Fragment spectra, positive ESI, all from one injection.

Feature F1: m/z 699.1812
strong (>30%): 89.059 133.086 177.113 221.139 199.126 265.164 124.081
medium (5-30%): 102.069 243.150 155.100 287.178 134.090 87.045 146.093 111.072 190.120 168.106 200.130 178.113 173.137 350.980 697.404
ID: Low-mass fragments fit 89.059 C4H9O2+, 87.045 C4H7O2+. Possible markers: 89.059 (polyethylene glycol unit). No formula scored well. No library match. RT = 4.2 min

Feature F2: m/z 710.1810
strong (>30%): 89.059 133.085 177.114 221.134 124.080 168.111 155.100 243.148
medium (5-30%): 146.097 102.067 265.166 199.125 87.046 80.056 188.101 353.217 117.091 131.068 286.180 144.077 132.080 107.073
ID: Low-mass fragments fit 146.097 C10H12N+, 89.059 C4H9O2+. Possible markers: 89.059 (polyethylene glycol unit). No formula scored well. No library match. RT = 4.2 min

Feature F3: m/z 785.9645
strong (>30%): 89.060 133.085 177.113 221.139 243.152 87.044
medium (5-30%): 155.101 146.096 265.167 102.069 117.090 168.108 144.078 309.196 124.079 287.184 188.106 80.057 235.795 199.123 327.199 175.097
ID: Low-mass fragments fit 146.096 C10H12N+, 89.060 C4H9O2+, 87.044 C4H7O2+. Possible markers: 89.060 (polyethylene glycol unit). No formula scored well. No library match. RT = 4.2 min

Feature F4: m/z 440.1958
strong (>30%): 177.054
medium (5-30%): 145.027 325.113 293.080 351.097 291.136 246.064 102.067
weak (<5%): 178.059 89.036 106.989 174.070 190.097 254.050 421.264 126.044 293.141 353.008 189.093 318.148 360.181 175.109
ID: Ion formula probably C21H30NO9+. A better scan would help confirm this. Estimated probability 0.67. RT = 4.1 min.
Peak assignments: m/z 145.027 C9H5O2+; m/z 177.054 C10H9O3+; m/z 254.050 C7H12NO9+; m/z 291.136 C20H19O2+; m/z 293.080 C18H13O4+

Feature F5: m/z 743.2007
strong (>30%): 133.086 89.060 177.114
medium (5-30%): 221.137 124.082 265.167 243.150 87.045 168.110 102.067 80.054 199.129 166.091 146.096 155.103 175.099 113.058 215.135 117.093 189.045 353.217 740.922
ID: Low-mass fragments fit 89.060 C4H9O2+, 87.045 C4H7O2+. Possible markers: 89.060 (polyethylene glycol unit). No formula scored well. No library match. RT = 4.2 min

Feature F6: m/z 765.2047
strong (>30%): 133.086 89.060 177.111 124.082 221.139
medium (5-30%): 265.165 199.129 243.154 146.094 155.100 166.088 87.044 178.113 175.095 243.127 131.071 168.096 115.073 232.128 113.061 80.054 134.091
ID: Low-mass fragments fit 113.061 C6H9O2+, 89.060 C4H9O2+, 87.044 C4H7O2+. Possible markers: 89.060 (polyethylene glycol unit). No formula scored well. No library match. RT = 4.2 min

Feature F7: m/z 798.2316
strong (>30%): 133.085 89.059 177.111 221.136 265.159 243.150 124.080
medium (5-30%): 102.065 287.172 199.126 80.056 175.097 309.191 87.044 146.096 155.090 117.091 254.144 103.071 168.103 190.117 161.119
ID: Low-mass fragments fit 168.103 C9H14NO2+, 146.096 C10H12N+, 102.065 C3H8N3O+, 89.059 C4H9O2+, 87.044 C4H7O2+. Possible markers: 89.059 (polyethylene glycol unit). No formula scored well. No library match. RT = 4.3 min

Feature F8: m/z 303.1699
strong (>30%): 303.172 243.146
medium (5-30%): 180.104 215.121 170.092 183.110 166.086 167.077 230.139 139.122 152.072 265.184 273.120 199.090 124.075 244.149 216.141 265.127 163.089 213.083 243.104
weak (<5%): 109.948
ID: The ion is C17H23N2O3+. A better scan would help confirm this. RT = 4.2 min

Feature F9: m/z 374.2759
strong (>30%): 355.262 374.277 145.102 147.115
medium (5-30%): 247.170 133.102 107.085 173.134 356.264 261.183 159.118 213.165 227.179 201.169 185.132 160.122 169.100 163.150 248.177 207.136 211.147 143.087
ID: Low-mass fragments fit 159.118 C12H15+, 145.102 C11H13+, 143.087 C11H11+, 133.102 C10H13+, 107.085 C8H11+. No formula scored well. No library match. RT = 4.1 min

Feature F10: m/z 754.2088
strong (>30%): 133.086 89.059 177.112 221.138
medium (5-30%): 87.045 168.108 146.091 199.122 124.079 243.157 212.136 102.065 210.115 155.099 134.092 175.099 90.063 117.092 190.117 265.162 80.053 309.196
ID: Low-mass fragments fit 117.092 C6H13O2+, 102.065 C3H8N3O+, 89.059 C4H9O2+. Possible markers: 89.059 (polyethylene glycol unit). No formula scored well. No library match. RT = 4.2 min

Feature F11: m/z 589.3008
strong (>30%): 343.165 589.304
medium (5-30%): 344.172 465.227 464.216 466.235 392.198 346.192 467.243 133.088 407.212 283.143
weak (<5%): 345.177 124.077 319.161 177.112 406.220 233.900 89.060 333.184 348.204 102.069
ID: Ion C33H41N4O6+, likely [M+H]+ of C33H40N4O6; structure open. Likely class: Tetrapyrroles and derivatives. Estimated probability 0.80. RT = 4.1 min.
Ranked candidates for C33H40N4O6 [M+H]+: 0.43 C=CC1=C(C)C(CC2=NC(=Cc3[nH]c(CC4NC(=O)C(C)=C4CC)c(C)c3CCC(=O)O)C(CCC(=O)O)=C2C)NC1=O; 0.04 C=CC1=C(C)C(=O)NC1CC1=NC(=Cc2[nH]c(CC3NC(=O)C(CC)=C3C)c(C)c2CCC(=O)O)C(CCC(=O)O)=C1C; 0.53 other
Peak assignments: m/z 283.143 C17H19N2O2+; m/z 319.161 C12H23N4O6+; m/z 343.165 C19H23N2O4+; m/z 346.192 C22H24N3O+; m/z 392.198 C23H26N3O3+; m/z 406.220 C22H32NO6+; m/z 407.212 C28H27N2O+; m/z 464.216 C26H30N3O5+; m/z 465.227 C28H33O6+; m/z 589.304 C33H41N4O6+ (precursor)

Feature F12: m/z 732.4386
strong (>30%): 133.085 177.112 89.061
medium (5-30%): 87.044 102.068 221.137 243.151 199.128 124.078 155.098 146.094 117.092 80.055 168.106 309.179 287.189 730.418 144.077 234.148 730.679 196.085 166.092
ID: Low-mass fragments fit 117.092 C6H13O2+, 89.061 C4H9O2+, 87.044 C4H7O2+. Possible markers: 89.061 (polyethylene glycol unit). No formula scored well. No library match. RT = 4.2 min

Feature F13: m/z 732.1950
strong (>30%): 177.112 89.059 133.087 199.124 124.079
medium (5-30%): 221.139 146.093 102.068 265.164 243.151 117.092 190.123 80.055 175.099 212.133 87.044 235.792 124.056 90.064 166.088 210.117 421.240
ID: Ion formula probably C37H34NO15+. A better scan would help confirm this. Estimated probability 0.74. RT = 4.2 min.
Peak assignments: m/z 87.044 C4H7O2+; m/z 89.059 C4H9O2+; m/z 117.092 C6H13O2+; m/z 133.087 C6H13O3+; m/z 177.112 C8H17O4+; m/z 190.123 C12H16NO+

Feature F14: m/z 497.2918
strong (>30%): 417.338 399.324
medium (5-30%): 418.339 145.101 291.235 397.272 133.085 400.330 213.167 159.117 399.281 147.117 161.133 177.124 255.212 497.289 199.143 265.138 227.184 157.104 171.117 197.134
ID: Likely 5b-Cyprinol sulfate, CC(CCCC(CO)COS(=O)(=O)O)C1CCC2C3C(O)CC4CC(O)CCC4(C)C3CC(O)C12C or a close isomer (C27H48O8S, [M+H-2H2O]+). Likely class: Steroids and steroid derivatives. Estimated probability 0.86. RT = 4.2 min.
Peak assignments: m/z 145.101 C11H13+; m/z 147.117 C11H15+; m/z 157.104 C9H17S+; m/z 159.117 C12H15+; m/z 161.133 C12H17+; m/z 171.117 C13H15+; m/z 197.134 C15H17+; m/z 213.167 C13H25S+; m/z 227.184 C14H27S+; m/z 255.212 C19H27+; m/z 291.235 C16H35O2S+; m/z 397.272 C26H37O3+; m/z 399.324 C27H43O2+; m/z 417.338 C27H45O3+; m/z 497.289 C27H45O6S+ (precursor)

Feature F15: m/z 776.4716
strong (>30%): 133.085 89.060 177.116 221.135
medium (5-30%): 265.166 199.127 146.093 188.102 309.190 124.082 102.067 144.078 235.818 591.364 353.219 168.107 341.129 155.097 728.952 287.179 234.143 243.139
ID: Low-mass fragments fit 89.060 C4H9O2+. Possible markers: 89.060 (polyethylene glycol unit). No formula scored well. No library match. RT = 4.2 min

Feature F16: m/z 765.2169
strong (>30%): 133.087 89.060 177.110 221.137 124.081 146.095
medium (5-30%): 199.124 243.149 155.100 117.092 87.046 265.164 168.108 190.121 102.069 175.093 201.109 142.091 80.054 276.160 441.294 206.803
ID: Low-mass fragments fit 117.092 C6H13O2+, 89.060 C4H9O2+. Possible markers: 89.060 (polyethylene glycol unit). No formula scored well. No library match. RT = 4.2 min

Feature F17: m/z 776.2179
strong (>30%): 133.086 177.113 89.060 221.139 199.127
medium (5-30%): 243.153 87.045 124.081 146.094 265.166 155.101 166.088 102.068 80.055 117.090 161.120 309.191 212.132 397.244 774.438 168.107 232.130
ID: Ion formula probably C32H42NO21+. A better scan would help confirm this. Estimated probability 0.69. RT = 4.2 min.
Peak assignments: m/z 87.045 C4H7O2+; m/z 89.060 C4H9O2+; m/z 117.090 C6H13O2+; m/z 133.086 C6H13O3+; m/z 166.088 C9H12NO2+; m/z 177.113 C8H17O4+; m/z 221.139 C10H21O5+; m/z 265.166 C12H25O6+; m/z 309.191 C14H29O7+

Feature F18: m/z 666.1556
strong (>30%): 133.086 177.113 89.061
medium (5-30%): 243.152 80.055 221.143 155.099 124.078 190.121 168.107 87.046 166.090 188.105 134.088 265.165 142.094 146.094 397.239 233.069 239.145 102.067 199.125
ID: Low-mass fragments fit 89.061 C4H9O2+. Possible markers: 89.061 (polyethylene glycol unit). No formula scored well. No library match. RT = 4.1 min

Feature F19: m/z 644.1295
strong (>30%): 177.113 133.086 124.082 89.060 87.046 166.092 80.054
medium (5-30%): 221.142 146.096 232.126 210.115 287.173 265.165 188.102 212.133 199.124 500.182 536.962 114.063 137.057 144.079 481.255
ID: Low-mass fragments fit 146.096 C10H12N+, 89.060 C4H9O2+. Possible markers: 89.060 (polyethylene glycol unit). No formula scored well. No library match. RT = 4.1 min

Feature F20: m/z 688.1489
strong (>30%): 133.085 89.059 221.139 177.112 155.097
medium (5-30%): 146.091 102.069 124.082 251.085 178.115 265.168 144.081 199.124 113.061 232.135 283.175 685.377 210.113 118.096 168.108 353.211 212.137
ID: Low-mass fragments fit 144.081 C10H10N+, 113.061 C6H9O2+, 89.059 C4H9O2+. Possible markers: 89.059 (polyethylene glycol unit). No formula scored well. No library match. RT = 4.1 min

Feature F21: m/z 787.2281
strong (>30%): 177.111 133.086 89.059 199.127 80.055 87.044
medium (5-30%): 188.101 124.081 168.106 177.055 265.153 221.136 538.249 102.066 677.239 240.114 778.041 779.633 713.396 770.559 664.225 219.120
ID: Low-mass fragments fit 89.059 C4H9O2+, 87.044 C4H7O2+. Possible markers: 89.059 (polyethylene glycol unit). No formula scored well. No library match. RT = 4.3 min

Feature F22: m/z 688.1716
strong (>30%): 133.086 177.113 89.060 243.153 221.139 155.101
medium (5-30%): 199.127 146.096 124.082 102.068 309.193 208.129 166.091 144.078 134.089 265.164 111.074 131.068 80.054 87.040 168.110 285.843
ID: Low-mass fragments fit 146.096 C10H12N+, 89.060 C4H9O2+. Possible markers: 89.060 (polyethylene glycol unit). No formula scored well. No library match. RT = 4.1 min

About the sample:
Organism or sample type: Homo sapiens
MS platform: impact
This injection: method: C18 reverse phase, ESI positive, Maxis Impact HD; extract: ethanol-water (9:1); time: day 18; material: feces; clinical group: healthy
Dataset: Malawi Legume Study
Repository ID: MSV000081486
